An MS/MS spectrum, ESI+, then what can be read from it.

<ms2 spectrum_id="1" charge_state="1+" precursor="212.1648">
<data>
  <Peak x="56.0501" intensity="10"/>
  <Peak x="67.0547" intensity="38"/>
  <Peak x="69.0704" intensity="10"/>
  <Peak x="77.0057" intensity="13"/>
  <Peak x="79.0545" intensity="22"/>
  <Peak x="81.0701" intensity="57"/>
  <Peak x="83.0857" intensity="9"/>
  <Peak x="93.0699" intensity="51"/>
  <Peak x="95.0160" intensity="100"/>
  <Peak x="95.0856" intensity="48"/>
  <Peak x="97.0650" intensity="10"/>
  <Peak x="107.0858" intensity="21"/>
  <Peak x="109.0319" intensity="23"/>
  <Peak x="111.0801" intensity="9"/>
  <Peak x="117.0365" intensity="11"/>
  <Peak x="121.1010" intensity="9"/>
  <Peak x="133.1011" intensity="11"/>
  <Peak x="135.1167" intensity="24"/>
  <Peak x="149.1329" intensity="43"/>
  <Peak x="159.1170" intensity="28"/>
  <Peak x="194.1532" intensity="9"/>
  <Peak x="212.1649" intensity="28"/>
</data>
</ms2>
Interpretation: Ion formula probably C12H22NO2+. RT = 4.1 min.
Peak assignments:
  56.0501 = C3H6N+
  67.0547 = C5H7+
  69.0704 = C5H9+
  79.0545 = C6H7+
  81.0701 = C6H9+
  83.0857 = C6H11+
  93.0699 = C7H9+
  95.0856 = C7H11+
  97.0650 = C6H9O+
  107.0858 = C8H11+
  111.0801 = C7H11O+
  121.1010 = C9H13+ (C3H9NO2 lost)
  133.1011 = C10H13+ (C2H9NO2 lost)
  135.1167 = C10H15+ (C2H7NO2 lost)
  149.1329 = C11H17+ (CH5NO2 lost)
  159.1170 = C12H15+ (2 H2O + NH3 lost)
  194.1532 = C12H20NO+ (H2O lost)
  212.1649 = C12H22NO2+ (precursor)

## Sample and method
Organism or sample type: Rattus
Instrument: Q Exactive
Preparation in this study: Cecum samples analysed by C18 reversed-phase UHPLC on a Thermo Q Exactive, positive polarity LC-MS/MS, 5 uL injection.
Sample: method: C18 reversed-phase UHPLC, Q Exactive, positive mode; material: standard mix; run type: standard
Dataset: SEED - Rat Cecum
Accession: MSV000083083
